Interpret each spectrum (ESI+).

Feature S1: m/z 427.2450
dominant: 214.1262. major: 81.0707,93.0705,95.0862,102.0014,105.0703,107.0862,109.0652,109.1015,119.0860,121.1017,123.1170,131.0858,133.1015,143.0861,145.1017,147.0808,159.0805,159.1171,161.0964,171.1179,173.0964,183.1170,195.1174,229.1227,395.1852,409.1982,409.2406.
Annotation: Tentative composition C24H36NaO5+. The call may need more than this one scan. (p = 0.52). Elutes at 567 s.

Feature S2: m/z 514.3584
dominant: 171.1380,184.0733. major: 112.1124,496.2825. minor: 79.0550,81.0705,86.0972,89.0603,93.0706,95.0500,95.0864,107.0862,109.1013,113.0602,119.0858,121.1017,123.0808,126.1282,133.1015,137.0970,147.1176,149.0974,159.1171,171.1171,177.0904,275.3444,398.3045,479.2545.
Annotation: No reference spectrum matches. No formula scored well. Small ions: 171.1380 C10H19O2+, 159.1171 C12H15+, 112.1124 C7H14N+. Elutes at 557 s.

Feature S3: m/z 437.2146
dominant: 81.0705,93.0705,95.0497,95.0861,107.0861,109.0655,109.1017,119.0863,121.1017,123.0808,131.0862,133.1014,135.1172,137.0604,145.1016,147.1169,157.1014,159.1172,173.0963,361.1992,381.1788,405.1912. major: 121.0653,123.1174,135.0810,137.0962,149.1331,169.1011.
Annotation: Peaks explained: 109.1017 C8H13+, 107.0861 C8H11+, 95.0861 C7H11+. Tentative composition C21H34NaO8+. (p = 0.84). Elutes at 563 s.

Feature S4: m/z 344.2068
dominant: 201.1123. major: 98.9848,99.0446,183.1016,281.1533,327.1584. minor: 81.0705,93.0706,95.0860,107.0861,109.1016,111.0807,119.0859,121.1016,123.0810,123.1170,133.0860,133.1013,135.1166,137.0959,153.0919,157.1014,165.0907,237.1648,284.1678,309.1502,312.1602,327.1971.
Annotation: C17H30NO6+; most likely C17H26O6 as [M+NH4]+. No structure assigned. This scan alone may not settle the call. (p = 0.77). Elutes at 564 s.

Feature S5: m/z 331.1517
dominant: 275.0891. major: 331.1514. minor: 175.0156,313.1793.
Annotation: Tentative composition C17H24NaO5+. (p = 0.65). Elutes at 572 s.

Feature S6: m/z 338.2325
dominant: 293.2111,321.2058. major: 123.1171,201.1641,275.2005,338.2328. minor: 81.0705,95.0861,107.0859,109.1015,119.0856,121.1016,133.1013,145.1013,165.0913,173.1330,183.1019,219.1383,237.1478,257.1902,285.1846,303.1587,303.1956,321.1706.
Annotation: C19H32NO4+; most likely C19H28O4 as [M+NH4]+. No structure assigned. (p = 0.98). Elutes at 559 s.

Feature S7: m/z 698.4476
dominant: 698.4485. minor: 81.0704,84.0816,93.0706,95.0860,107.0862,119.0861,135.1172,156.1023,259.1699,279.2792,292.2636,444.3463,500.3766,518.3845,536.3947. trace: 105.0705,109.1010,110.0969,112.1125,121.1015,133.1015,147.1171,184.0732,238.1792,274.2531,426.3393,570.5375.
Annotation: Tentative composition C37H64NO11+. This scan alone may not settle the call. (p = 0.74). Elutes at 566 s.

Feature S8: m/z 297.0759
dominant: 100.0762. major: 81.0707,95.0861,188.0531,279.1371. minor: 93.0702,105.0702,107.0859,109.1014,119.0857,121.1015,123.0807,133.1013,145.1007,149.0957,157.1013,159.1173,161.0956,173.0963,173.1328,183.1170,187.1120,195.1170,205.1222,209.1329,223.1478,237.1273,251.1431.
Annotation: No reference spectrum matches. No formula scored well. Small ions: 100.0762 C5H10NO+, 95.0861 C7H11+, 93.0702 C7H9+. Elutes at 562 s.

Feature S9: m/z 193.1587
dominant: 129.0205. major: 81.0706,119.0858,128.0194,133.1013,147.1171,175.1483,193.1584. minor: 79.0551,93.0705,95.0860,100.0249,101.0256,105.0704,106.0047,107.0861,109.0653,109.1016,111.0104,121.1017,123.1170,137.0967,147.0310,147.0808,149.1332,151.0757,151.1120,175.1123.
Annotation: Fragment formulas: 175.1483 C13H19+, 147.1171 C11H15+, 119.0858 C9H11+. The ion is C13H21O+. Possibly formed in the source. Elutes at 562 s.

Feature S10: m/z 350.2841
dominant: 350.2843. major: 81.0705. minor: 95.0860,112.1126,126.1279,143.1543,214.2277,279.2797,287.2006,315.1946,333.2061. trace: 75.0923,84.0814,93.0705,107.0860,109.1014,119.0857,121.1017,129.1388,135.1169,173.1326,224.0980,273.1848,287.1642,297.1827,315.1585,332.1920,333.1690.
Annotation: Tentative composition C25H36N+. Elutes at 562 s.

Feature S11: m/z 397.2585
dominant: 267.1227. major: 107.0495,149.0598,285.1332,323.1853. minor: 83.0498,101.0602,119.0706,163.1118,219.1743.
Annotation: Likely CC(C)(C)c1cc(CCC(=O)OCC(CO)(CO)CO)cc(C(C)(C)C)c1O (C22H36O6, [M+H]+). Class: Fatty Acyls. (p = 0.71). Elutes at 560 s.
Structure candidates for C22H36O6 [M+H]+, most likely first: 71% CC(C)(C)c1cc(CCC(=O)OCC(CO)(CO)CO)cc(C(C)(C)C)c1O | 3% CC(C)(C)c1cc(CCC(=O)C(O)C(CO)(CO)CO)cc(C(C)(C)C)c1O | 26% not listed

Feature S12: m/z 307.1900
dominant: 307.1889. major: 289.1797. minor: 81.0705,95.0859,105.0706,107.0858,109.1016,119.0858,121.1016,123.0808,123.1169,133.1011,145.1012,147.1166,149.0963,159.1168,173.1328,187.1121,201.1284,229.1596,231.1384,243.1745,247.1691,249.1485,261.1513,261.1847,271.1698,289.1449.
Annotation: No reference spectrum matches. No formula scored well. Precursor loses H2O to 289.1797, 2 H2O to 271.1698, CH2O2 to 261.1847, CH2O2 + H2O to 243.1745. Small ions: 173.1328 C13H17+, 109.1016 C8H13+, 95.0859 C7H11+. Elutes at 556 s.

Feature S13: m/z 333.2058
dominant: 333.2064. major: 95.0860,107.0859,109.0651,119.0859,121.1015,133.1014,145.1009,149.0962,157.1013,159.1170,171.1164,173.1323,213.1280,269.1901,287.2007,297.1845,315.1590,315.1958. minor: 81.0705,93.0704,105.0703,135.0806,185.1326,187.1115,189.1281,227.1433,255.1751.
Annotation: The ion is C20H29O4+. This scan alone may not settle the call. (p = 0.98). Elutes at 568 s.

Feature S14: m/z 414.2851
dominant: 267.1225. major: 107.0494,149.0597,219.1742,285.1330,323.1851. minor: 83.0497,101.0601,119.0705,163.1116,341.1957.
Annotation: The ion is C22H40NO6+. Some main peaks are unassigned, so the spectrum may be mixed. Elutes at 560 s.

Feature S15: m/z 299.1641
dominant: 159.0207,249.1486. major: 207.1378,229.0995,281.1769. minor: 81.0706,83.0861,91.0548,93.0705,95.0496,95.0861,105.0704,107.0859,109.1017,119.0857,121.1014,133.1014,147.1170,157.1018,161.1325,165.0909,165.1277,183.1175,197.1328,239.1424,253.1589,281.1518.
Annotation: Tentative composition C19H23O3+. (p = 0.82). Elutes at 570 s.

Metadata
Source given for the study: environmental samples
Mass spectrometer: Q Exactive
Preparation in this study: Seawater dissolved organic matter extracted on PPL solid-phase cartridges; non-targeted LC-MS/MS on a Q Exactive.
Extract: PPL solid-phase extraction
Setting: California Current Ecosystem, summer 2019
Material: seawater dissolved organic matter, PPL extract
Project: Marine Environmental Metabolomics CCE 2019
